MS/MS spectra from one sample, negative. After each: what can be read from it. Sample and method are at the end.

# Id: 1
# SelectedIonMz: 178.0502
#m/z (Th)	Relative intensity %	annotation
114.9351	1
116.9333	2
132.0446	1
133.9591	1
134.0601	99	C8H8NO-
154.9464	10
178.0501	100	C9H8NO3- (precursor)
Annotation: [M-H]- of C9H9NO3; a weak lead is Hippuric acid, O=C(O)CNC(=O)c1ccccc1 or something close to it. (p = 0.60). Observed at 3.5 min. CE 30.
Ranked candidates for C9H9NO3 [M-H]-: Hippuric acid, O=C(O)CNC(=O)c1ccccc1 (0.29); none of these (0.71)

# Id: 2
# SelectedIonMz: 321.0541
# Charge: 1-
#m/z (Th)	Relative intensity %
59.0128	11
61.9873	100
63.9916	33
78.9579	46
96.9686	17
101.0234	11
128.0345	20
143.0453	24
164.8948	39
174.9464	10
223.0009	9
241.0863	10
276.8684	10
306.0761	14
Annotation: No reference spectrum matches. No confident formula. Neutral losses: HPO3 to 241.0863. Observed at 11.7 min. CE 30.

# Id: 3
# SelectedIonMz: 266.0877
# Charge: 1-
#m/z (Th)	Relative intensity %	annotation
58.9323	8
59.0127	13	C2H3O2-
84.0444	15	C4H6NO-
146.0449	100	C5H8NO4-
165.0292	10
228.1792	22
Annotation: Best ion formula, uncertain: C9H16NO8-. (p = 0.72). Observed at 10.5 min. CE 30.
Ranked candidates for C9H17NO8 [M-H]-: 5-amino-4,6,7,8,9-pentahydroxy-2-oxononanoic acid, NC(C(O)CC(=O)C(=O)O)C(O)C(O)C(O)CO (0.22); NC(COCC1OC(O)C(O)C(O)C1O)C(=O)O (0.03); none of these (0.75)

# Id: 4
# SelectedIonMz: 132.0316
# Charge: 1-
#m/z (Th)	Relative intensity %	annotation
71.0127	32	C3H3O2-
72.9920	7	C2HO3-
87.0077	1
88.0393	25	C3H6NO2-
89.0233	6	C3H5O3-
114.0185	1
114.9229	2
115.0026	100	C4H3O4-
132.0292	15	C4H6NO4- (precursor)
Annotation: [M-H]- of C4H7NO4; a weak lead is Aspartic acid, NC(CC(=O)O)C(=O)O or something close to it. (p = 0.51). Observed at 10.8 min. CE 30.
Ranked candidates for C4H7NO4 [M-H]-: Aspartic acid, NC(CC(=O)O)C(=O)O (0.31); 4-amino-2-hydroxy-4-oxobutanoic acid, NC(=O)CC(O)C(=O)O (0.07); none of these (0.62)

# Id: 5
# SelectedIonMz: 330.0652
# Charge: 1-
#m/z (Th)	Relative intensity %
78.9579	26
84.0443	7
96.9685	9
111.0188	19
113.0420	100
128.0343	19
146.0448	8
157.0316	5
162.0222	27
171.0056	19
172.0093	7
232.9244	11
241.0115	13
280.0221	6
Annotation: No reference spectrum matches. No confident formula. The spectrum may be mixed. Observed at 10.9 min. CE 30.

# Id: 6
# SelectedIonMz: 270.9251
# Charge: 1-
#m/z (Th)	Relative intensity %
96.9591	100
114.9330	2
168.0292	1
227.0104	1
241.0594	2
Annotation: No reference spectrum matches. Tentative formulas, best first: C7H5Cl2O5S- 0.08. Observed at 11.1 min. CE 30.

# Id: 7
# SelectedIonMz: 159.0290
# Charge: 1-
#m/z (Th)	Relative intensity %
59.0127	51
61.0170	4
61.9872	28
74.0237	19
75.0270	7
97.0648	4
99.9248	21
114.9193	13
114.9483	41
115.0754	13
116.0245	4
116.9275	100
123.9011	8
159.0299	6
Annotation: Ion formula C6H7O5-; adduct and structure open. Some main peaks are unassigned, so the spectrum may be mixed. The spectrum may be mixed. Observed at 5.9 min. CE 30.

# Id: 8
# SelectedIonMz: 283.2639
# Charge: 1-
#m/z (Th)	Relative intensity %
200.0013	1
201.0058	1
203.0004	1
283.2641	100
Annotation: Best ion formula, uncertain: C18H35O2-. Observed at 1.5 min. CE 30.

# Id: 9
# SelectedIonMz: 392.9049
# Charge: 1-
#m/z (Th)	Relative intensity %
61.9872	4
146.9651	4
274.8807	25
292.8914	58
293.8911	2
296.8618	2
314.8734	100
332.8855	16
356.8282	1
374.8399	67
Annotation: Reads as inorganic or metal-containing ion. (p = 0.80). Observed at 0.1 min. CE 30.

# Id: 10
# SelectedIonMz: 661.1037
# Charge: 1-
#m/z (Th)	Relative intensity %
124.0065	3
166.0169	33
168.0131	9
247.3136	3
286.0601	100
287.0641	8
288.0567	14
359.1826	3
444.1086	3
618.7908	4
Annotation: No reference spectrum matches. No confident formula. Observed at 10.1 min. CE 30.

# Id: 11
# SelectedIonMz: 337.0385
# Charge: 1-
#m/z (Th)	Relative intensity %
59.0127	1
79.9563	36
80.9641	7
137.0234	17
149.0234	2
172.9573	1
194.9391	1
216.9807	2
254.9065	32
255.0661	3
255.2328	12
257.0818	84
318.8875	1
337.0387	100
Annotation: Ion C15H13O7S-, likely [M-H]- of C15H14O7S; structure open. Observed at 0.7 min. CE 30.

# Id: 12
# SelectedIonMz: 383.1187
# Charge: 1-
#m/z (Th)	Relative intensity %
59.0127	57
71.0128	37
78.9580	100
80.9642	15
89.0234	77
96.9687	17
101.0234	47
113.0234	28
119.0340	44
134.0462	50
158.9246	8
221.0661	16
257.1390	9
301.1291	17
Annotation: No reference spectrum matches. No confident formula. Neutral losses: C12H20O10 to 59.0127. The spectrum may be mixed. Observed at 11.0 min. CE 30.

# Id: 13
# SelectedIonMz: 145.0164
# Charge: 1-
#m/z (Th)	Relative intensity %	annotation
59.0127	24	C2H3O2-
62.0389	14
71.0127	94	C3H3O2-
72.9920	17	C2HO3-
83.0129	28	C4H3O2-
87.0076	23	C3H3O3-
99.0805	14
101.0598	23
101.0705	14
115.0025	93	C4H3O4-
127.0026	23	C5H3O4-
145.0132	100	C5H5O5- (precursor)
Annotation: Ion C5H5O5-, likely [M-H]- of C5H6O5; structure open. (p = 0.87) The spectrum may be mixed. Observed at 5.6 min. CE 30.

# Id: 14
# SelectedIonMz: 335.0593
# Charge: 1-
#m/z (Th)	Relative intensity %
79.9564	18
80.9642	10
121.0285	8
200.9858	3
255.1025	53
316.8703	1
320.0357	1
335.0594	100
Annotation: Ion C16H15O6S-, likely [M-H]- of C16H16O6S; structure open. Observed at 0.4 min. CE 30.

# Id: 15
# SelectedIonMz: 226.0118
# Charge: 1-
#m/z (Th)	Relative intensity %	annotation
61.9872	65
74.0236	24	C2H4NO2-
99.0077	36	C4H3O3-
102.0186	99	C3H4NO3-
111.0077	17	C5H3O3-
112.9869	22	C4HO4-
125.8989	39
129.0183	26	C5H5O4-
142.9976	54	C5H3O5-
144.0657	86
147.0289	30	C5H7O5-
173.0084	100
190.0350	59	C6H8NO6-
208.9852	31	C6H6ClO6-
Annotation: Best ion formula, uncertain: C6H9ClNO6-. This ion alone may not settle the call. (p = 0.88). Observed at 7.5 min. CE 30.

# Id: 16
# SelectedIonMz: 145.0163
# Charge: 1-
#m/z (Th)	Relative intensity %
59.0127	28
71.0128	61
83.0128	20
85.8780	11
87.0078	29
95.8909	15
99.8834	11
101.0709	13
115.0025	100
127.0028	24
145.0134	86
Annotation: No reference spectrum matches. No confident formula. The spectrum may be mixed. Observed at 4.5 min. CE 30.

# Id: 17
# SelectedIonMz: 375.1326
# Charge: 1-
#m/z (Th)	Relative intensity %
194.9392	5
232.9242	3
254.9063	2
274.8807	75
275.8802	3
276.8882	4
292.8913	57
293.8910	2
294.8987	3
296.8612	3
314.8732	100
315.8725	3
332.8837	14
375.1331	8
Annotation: Ion formula C17H19N4O6-; adduct and structure open. Some main peaks are unassigned, so the spectrum may be mixed. The spectrum may be mixed. Observed at 1.2 min. CE 30.

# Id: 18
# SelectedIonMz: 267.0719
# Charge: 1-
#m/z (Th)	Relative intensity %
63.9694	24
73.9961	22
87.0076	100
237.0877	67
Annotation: Ion formula C9H15O9-; adduct and structure open. Observed at 9.2 min. CE 30.

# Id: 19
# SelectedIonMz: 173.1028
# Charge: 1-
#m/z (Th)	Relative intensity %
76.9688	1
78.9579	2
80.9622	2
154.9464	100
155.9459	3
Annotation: Ion C6H13N4O2-, likely [M-H]- of C6H14N4O2; structure open. Some main peaks are unassigned, so the spectrum may be mixed. The spectrum may be mixed. Observed at 11.2 min. CE 30.

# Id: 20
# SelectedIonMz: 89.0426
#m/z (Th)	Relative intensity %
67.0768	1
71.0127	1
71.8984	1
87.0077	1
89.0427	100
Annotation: Best ion formula, uncertain: C4H9S-. The spectrum may be mixed. Observed at 10.4 min. CE 30.

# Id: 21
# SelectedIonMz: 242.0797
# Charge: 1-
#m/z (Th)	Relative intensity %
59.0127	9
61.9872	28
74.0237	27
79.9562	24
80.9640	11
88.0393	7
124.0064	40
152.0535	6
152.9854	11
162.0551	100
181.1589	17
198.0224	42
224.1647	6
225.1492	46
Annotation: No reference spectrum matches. No confident formula. The spectrum may be mixed. Observed at 1.2 min. CE 30.

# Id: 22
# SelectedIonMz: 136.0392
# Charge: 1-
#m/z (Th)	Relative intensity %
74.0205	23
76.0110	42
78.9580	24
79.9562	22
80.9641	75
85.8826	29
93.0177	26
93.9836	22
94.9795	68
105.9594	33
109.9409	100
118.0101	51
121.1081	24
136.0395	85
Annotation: Best ion formula, uncertain: C7H6NO2-. The spectrum may be mixed. Observed at 10.9 min. CE 30.

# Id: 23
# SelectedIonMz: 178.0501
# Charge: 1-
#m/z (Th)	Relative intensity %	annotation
56.0130	1
133.9595	1
134.0602	100	C8H8NO-
135.0635	1
154.9464	5
178.0502	100	C9H8NO3- (precursor)
Annotation: [M-H]- of C9H9NO3; best candidate, uncertain: Hippuric acid, O=C(O)CNC(=O)c1ccccc1. (p = 0.69). Observed at 5.3 min. CE 30.
Ranked candidates for C9H9NO3 [M-H]-: Hippuric acid, O=C(O)CNC(=O)c1ccccc1 (0.69); none of these (0.31)

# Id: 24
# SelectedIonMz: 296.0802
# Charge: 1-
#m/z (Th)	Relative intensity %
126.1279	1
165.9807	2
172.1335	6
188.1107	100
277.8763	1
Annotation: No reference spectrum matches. Tentative formulas, best first: C10H18NO7S- 0.70. The spectrum may be mixed. Observed at 0.5 min. CE 30.

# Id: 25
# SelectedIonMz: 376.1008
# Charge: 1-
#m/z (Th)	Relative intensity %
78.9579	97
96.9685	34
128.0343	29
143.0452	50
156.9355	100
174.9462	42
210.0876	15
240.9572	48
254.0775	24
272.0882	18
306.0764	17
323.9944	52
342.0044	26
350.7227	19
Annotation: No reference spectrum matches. No confident formula. Observed at 11.3 min. CE 30.

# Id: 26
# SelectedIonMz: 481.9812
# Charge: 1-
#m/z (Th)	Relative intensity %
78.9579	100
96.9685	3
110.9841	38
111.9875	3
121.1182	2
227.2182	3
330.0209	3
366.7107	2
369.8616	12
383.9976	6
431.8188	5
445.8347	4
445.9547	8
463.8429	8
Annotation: Reads as inorganic or metal-containing ion. (p = 0.65). Observed at 11.2 min. CE 30.

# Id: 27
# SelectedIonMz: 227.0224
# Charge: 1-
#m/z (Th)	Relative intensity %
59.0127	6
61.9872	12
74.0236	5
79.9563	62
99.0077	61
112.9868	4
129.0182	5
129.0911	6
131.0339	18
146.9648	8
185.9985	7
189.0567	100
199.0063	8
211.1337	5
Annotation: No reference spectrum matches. No confident formula. Observed at 2.5 min. CE 30.

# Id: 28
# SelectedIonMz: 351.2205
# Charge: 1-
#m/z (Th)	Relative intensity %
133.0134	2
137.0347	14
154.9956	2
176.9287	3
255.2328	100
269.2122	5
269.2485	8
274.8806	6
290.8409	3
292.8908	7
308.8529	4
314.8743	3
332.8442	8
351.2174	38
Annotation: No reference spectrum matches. Tentative formulas, best first: C17H35O5S- 0.09. Observed at 3.7 min. CE 30.

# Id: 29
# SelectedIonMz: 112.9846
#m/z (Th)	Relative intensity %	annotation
68.9575	3
68.9946	100	CF3-
69.0307	2
69.0331	1
112.9846	8	C2F3O2- (precursor)
Annotation: Best ion formula, uncertain: C2F3O2-. This spectrum alone may not be enough to confirm it. (p = 0.70). Observed at 0.0 min. CE 30.
Ranked candidates for C2HF3O2 [M-H]-: Trifluoroacetic acid, O=C(O)C(F)(F)F (0.50); none of these (0.50)

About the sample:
Source: Mus musculus
Acquired on: Thermo Q Exactive HF-X Orbitrap
Material: Liver
Treatment: fed (control)
Method: HILIC negative mode
Genotype: wild type
Extract: acetonitrile/methanol/water 4/4/2
Run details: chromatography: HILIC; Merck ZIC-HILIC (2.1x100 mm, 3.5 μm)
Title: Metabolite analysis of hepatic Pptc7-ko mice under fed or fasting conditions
